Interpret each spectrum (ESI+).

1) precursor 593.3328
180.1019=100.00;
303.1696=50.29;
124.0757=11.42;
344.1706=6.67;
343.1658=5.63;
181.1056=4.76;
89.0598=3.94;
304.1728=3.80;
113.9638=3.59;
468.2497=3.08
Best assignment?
Fragment formulas: 343.1658 C19H23N2O4+, 303.1696 C17H23N2O3+, 180.1019 C10H14NO2+, 124.0757 C7H10NO+. Tentatively Urobilinogen, CCC1=C(C)C(Cc2[nH]c(Cc3[nH]c(CC4NC(=O)C(C)=C4CC)c(C)c3CCC(=O)O)c(CCC(=O)O)c2C)NC1=O (C33H44N4O6, [M+H]+). Retention 5.0 min.
Candidates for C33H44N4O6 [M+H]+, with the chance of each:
- Urobilinogen, CCC1=C(C)C(Cc2[nH]c(Cc3[nH]c(CC4NC(=O)C(C)=C4CC)c(C)c3CCC(=O)O)c(CCC(=O)O)c2C)NC1=O (69%)
- CCC1=C(C)C(Cc2[nH]c(Cc3[nH]c(CC4NC(=O)C(CC)=C4C)c(C)c3CCC(=O)O)c(CCC(=O)O)c2C)NC1=O (6%)
- something else (25%)

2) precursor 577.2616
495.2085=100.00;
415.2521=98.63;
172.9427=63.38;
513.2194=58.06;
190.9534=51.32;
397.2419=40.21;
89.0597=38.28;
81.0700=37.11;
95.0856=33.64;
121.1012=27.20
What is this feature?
Best ion formula, uncertain: C26H37N6O9+. The call may need more than this one scan. Retention 5.1 min.

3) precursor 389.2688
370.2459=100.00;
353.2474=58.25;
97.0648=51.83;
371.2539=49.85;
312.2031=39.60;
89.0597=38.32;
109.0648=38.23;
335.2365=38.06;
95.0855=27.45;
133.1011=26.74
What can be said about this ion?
Ion C24H37O4+, likely [M+H]+ of C24H36O4; structure open. Retention 5.1 min.
Candidates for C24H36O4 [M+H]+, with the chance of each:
- 3beta-Hydroxy-7-oxochol-5-en-24-oic Acid, CC(CCC(=O)O)C1CCC2C3C(=O)C=C4CC(O)CCC4(C)C3CCC12C (8%)
- 6beta-Hydroxy-3-oxochol-4-en-24-oic Acid, CC(CCC(=O)O)C1CCC2C3CC(O)C4=CC(=O)CCC4(C)C3CCC12C (6%)
- something else (86%)

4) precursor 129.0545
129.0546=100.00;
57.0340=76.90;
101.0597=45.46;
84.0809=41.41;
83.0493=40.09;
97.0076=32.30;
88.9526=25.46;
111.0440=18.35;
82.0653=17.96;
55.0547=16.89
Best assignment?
Precursor loses H2O to 111.0440, CO to 101.0597, CH2O2 to 83.0493, C2H2O3 to 55.0547. Small ions: 111.0440 C6H7O2+, 101.0597 C5H9O2+, 83.0493 C5H7O+, 57.0340 C3H5O+, 55.0547 C4H7+. Retention 5.1 min.

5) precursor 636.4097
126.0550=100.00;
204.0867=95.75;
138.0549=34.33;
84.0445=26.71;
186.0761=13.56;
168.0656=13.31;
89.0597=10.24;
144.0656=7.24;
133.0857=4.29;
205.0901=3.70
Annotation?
Formula candidates: C35H58NO9+ (94% of fragment height). Under C35H58NO9+: assigned ions: 204.0867 C8H14NO5+, 186.0761 C8H12NO4+, 168.0656 C8H10NO3+. Retention 5.1 min.

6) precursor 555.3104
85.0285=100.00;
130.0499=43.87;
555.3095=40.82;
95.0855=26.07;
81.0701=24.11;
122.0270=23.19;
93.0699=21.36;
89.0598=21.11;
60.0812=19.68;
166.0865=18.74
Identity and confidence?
Small ions: 166.0865 C9H12NO2+, 130.0499 C5H8NO3+, 95.0855 C7H11+, 93.0699 C7H9+, 89.0598 C4H9O2+, 85.0285 C4H5O2+, 81.0701 C6H9+, 60.0812 C3H10N+. Retention 5.1 min.

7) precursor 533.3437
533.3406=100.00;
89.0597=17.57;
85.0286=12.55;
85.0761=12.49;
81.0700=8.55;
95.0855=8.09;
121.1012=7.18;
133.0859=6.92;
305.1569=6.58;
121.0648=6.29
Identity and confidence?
Formula candidates: C26H49N2O9+ (95% of fragment height). Small ions: 121.1012 C9H13+, 121.0648 C8H9O+, 95.0855 C7H11+, 89.0597 C4H9O2+, 85.0761 C4H9N2+, 85.0286 C4H5O2+, 81.0700 C6H9+. Retention 5.1 min.

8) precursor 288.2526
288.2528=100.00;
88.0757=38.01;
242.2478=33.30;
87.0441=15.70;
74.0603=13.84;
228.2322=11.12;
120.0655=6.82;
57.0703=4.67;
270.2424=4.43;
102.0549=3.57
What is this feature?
Peaks explained: 242.2478 C15H32NO+, 88.0757 C4H10NO+. Ion C16H34NO3+, likely [M+H]+ of C16H33NO3; structure open. Retention 5.1 min.
Candidates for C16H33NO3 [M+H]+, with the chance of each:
- 2-[dodecyl(2-hydroxyethyl)amino]acetic acid, CCCCCCCCCCCCN(CCO)CC(=O)O (25%)
- something else (75%)

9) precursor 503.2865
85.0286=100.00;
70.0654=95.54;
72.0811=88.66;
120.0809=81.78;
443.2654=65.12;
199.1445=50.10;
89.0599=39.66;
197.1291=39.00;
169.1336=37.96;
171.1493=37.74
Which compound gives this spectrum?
Precursor loses C2H4O2 to 443.2654. Small ions: 171.1493 C9H19N2O+, 169.1336 C9H17N2O+, 120.0809 C8H10N+, 89.0599 C4H9O2+, 85.0286 C4H5O2+, 72.0811 C4H10N+, 70.0654 C4H8N+. Retention 5.1 min.

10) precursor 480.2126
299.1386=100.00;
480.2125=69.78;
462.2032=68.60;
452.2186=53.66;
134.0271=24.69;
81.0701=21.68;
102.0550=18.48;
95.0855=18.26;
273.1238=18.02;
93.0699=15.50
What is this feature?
Assigned ions: 462.2032 C26H28N3O5+, 452.2186 C25H30N3O5+, 299.1386 C17H19N2O3+, 102.0550 C4H8NO2+, 95.0855 C7H11+, 81.0701 C6H9+. Best ion formula, uncertain: C26H30N3O6+. Retention 5.1 min.
Candidates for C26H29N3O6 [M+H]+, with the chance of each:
- C=CC1=C(C)C(=Cc2[nH]c(Cc3[nH]c(C=O)c(C)c3CCC(=O)O)c(CCC(=O)O)c2C)NC1=O (5%)
- C=CC1=C(C)C(=O)NC1=Cc1[nH]c(Cc2[nH]c(C=O)c(C)c2CCC(=O)O)c(CCC(=O)O)c1C (5%)
- something else (90%)

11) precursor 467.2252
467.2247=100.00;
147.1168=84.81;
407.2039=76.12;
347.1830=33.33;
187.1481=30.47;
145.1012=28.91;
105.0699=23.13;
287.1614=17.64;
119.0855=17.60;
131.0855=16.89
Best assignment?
Peaks explained: 407.2039 C20H32NaO7+, 347.1830 C18H28NaO5+, 147.1168 C11H15+. Ion C22H36NaO9+, likely [M+Na]+ of C22H36O9; structure open. Retention 5.1 min.

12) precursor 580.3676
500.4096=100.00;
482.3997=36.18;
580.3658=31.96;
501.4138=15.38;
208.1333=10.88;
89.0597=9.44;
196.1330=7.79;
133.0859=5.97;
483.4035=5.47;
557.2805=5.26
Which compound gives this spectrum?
Precursor loses SO3 to 500.4096. Small ions: 89.0597 C4H9O2+. Retention 5.1 min.

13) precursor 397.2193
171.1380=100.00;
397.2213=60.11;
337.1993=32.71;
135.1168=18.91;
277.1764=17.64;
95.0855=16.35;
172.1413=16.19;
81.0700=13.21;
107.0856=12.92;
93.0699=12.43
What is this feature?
Assigned ions: 277.1764 C15H26NaO3+, 171.1380 C10H19O2+, 135.1168 C10H15+, 95.0855 C7H11+. Ion C19H34NaO7+, likely [M+Na]+ of C19H34O7; structure open. Retention 5.1 min.

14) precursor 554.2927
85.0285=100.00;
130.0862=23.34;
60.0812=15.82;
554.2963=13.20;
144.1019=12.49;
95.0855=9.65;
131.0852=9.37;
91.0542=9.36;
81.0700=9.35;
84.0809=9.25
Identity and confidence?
Formula candidates: C32H44NO5S+ (96% of fragment height); C28H44NO10+ (92% of fragment height). If right, neutral C32H43NO5S, [M+H]+. Under C32H44NO5S+: peaks explained: 144.1019 C7H14NO2+, 130.0862 C6H12NO2+, 85.0285 C4H5O2+, 60.0812 C3H10N+. Retention 5.1 min.

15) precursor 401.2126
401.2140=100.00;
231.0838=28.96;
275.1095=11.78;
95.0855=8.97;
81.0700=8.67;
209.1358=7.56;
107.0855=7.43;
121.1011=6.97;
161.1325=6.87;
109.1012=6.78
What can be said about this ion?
Ion C18H34NaO8+, likely [M+Na]+ of C18H34O8; structure open. This scan alone may not settle the call. Retention 5.1 min.
Candidates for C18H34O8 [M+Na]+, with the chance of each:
- CCCCCCCC(=O)OCCOCCOCCOCCOCC(=O)O (28%)
- CCCCC(CC)C(=O)OCCOCCOCCOCCOCC(=O)O (4%)
- something else (68%)

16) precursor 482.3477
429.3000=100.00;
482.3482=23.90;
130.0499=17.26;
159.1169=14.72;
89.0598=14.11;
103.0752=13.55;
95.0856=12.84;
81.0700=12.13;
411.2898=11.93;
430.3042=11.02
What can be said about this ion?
Fragments: 429.3000 C27H41O4+, 159.1169 C12H15+. Ion C27H48NO6+, likely [M+NH4]+ of C27H44O6; structure open. Likely class: Steroids and steroid derivatives. Retention 5.1 min.

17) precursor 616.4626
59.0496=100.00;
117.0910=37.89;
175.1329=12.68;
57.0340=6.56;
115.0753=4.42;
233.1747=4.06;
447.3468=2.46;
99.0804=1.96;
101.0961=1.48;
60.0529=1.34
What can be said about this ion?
Fragment formulas: 233.1747 C12H25O4+, 175.1329 C9H19O3+, 117.0910 C6H13O2+, 115.0753 C6H11O2+, 59.0496 C3H7O+, 57.0340 C3H5O+. Likely PPG (10), CC(O)COC(C)COC(C)COC(C)COC(C)COC(C)COC(C)COC(C)COC(C)COC(C)CO (C30H62O11, [M+NH4]+). Retention 5.1 min.
Candidates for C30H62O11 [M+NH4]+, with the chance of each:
- PPG (10), CC(O)COC(C)COC(C)COC(C)COC(C)COC(C)COC(C)COC(C)COC(C)COC(C)CO (81%)
- CC(O)COC(C)COC(C)COC(C)COC(C)COCC(C)OCC(C)OCC(C)OCC(C)OCC(C)O (6%)
- something else (13%)

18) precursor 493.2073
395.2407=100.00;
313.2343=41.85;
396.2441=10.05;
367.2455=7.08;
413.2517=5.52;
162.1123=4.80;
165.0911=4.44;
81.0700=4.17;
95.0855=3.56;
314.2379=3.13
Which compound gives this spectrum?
Fragments: 395.2407 C20H36NaO6+, 367.2455 C19H36NaO5+, 313.2343 C16H34NaO4+. Best ion formula, uncertain: C20H38NaO10S+. Retention 5.1 min.

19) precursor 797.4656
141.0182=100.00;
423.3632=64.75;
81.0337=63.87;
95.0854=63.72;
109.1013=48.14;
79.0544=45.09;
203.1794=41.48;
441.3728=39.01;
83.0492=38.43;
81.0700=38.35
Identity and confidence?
Fragments: 423.3632 C30H47O+, 141.0182 C6H5O4+, 95.0854 C7H11+, 81.0337 C5H5O+. Tentatively Soyasaponin III, CC1(C)CC(O)C2(C)CCC3(C)C(=CCC4C5(C)CCC(OC6OC(C(=O)O)C(O)C(O)C6OC6OC(CO)C(O)C(O)C6O)C(C)(CO)C5CCC43C)C2C1 or a related isomer (C42H68O14, [M+H]+). Retention 5.2 min.
Candidates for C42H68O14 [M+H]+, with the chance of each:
- Soyasaponin III, CC1(C)CC(O)C2(C)CCC3(C)C(=CCC4C5(C)CCC(OC6OC(C(=O)O)C(O)C(O)C6OC6OC(CO)C(O)C(O)C6O)C(C)(CO)C5CCC43C)C2C1 (28%)
- something else (72%)

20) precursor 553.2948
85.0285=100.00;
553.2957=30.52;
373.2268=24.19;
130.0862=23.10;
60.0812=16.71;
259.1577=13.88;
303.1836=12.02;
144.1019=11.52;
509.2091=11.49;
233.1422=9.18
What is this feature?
Small ions: 144.1019 C7H14NO2+, 130.0862 C6H12NO2+, 85.0285 C4H5O2+, 60.0812 C3H10N+. Retention 5.2 min.

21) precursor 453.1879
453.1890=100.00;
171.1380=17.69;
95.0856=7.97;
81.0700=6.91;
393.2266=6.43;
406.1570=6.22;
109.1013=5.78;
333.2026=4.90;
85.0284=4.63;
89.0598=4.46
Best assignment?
Best ion formula, uncertain: C24H30NaO7+. This ion alone may not settle the call. Retention 5.2 min.

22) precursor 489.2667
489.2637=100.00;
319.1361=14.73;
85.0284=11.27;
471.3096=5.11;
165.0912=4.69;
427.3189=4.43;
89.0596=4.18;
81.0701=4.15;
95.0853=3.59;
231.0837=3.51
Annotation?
Small ions: 95.0853 C7H11+, 89.0596 C4H9O2+, 85.0284 C4H5O2+, 81.0701 C6H9+. Retention 5.2 min.

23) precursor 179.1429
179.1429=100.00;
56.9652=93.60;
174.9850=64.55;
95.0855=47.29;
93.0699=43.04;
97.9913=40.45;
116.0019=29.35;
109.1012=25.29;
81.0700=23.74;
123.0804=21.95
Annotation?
Main product ions: 123.0804 C8H11O+, 109.1012 C8H13+, 95.0855 C7H11+, 93.0699 C7H9+, 81.0700 C6H9+. The ion is C12H19O+. Retention 5.2 min.

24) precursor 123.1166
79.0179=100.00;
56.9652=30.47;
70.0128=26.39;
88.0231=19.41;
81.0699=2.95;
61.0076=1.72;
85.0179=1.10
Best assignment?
Best ion formula, uncertain: C9H15+. Some main peaks are unassigned, so the spectrum may be mixed. Retention 5.2 min.

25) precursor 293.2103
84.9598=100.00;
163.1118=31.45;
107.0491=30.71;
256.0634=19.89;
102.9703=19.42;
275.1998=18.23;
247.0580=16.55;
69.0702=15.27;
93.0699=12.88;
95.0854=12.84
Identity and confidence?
Fragment formulas: 163.1118 C11H15O+, 107.0491 C7H7O+. Ion C18H29O3+, likely [M+H]+ of C18H28O3; structure open. Some main peaks are unassigned, so the spectrum may be mixed. Retention 5.2 min.

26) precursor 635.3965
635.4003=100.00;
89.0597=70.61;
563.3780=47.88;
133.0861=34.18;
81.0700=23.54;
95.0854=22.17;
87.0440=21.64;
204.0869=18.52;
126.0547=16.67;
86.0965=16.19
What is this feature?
Small ions: 126.0547 C6H8NO2+, 95.0854 C7H11+, 89.0597 C4H9O2+, 87.0440 C4H7O2+, 86.0965 C5H12N+, 81.0700 C6H9+. Retention 5.2 min.

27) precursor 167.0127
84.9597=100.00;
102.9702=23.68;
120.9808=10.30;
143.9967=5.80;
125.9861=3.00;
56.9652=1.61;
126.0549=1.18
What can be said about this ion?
Reads as inorganic or metal-containing ion. Retention 5.2 min.

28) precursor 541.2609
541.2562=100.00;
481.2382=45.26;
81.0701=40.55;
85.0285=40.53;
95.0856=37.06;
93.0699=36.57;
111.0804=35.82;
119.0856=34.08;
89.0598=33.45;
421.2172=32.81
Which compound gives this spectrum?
Formula candidates: C22H41N2O13+ (100% of fragment height). Small ions: 119.0856 C9H11+, 111.0804 C7H11O+, 95.0856 C7H11+, 93.0699 C7H9+, 89.0598 C4H9O2+, 85.0285 C4H5O2+, 81.0701 C6H9+. Retention 5.2 min.

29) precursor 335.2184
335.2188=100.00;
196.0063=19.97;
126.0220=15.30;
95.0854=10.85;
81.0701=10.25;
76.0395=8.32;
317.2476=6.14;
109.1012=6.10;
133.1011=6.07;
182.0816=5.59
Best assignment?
Small ions: 109.1012 C8H13+, 95.0854 C7H11+, 81.0701 C6H9+, 76.0395 C2H6NO2+. Retention 5.2 min.

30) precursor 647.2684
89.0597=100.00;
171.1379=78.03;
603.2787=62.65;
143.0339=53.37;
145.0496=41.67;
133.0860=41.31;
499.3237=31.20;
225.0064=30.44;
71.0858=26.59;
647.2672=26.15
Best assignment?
Formula candidates: C28H48NaO13S+ (93% of fragment height). Precursor loses CO2 to 603.2787. Small ions: 171.1379 C10H19O2+, 145.0496 C6H9O4+, 143.0339 C6H7O4+, 89.0597 C4H9O2+, 71.0858 C5H11+. Retention 5.3 min.

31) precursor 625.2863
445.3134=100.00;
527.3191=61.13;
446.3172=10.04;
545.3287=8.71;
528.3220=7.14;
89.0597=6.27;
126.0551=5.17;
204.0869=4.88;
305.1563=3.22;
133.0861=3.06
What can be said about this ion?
Ion C26H50NaO13S+, likely [M+Na]+ of C26H50O13S; structure open. This ion alone may not settle the call. Retention 5.3 min.

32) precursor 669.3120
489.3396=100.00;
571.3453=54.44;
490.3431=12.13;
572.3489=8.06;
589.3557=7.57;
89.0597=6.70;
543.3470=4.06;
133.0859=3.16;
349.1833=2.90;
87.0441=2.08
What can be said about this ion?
Best ion formula, uncertain: C28H54NaO14S+. Retention 5.3 min.

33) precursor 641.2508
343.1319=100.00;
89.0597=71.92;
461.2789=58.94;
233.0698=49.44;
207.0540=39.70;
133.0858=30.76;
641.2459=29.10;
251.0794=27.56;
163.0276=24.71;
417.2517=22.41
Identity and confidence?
Small ions: 89.0597 C4H9O2+. Retention 5.3 min.

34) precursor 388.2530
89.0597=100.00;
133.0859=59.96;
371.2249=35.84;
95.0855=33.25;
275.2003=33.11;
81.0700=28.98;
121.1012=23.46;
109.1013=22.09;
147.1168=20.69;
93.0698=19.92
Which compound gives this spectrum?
Fragments: 95.0855 C7H11+, 89.0597 C4H9O2+, 81.0700 C6H9+. Likely Octaethylene glycol, OCCOCCOCCOCCOCCOCCOCCOCCO (C16H34O9, [M+NH4]+). Retention 5.3 min.
Candidates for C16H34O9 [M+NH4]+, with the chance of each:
- Octaethylene glycol, OCCOCCOCCOCCOCCOCCOCCOCCO (82%)
- something else (18%)

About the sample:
Sample origin: Homo sapiens
Mass spectrometer: Q Exactive
Study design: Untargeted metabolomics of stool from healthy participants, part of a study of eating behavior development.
Extract: ethanol-water (9:1)
Clinical group: healthy
Material: stool
Method: C18 RP-UHPLC, Q Exactive, positive mode
Data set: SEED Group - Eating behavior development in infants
Tags: Metabolomics
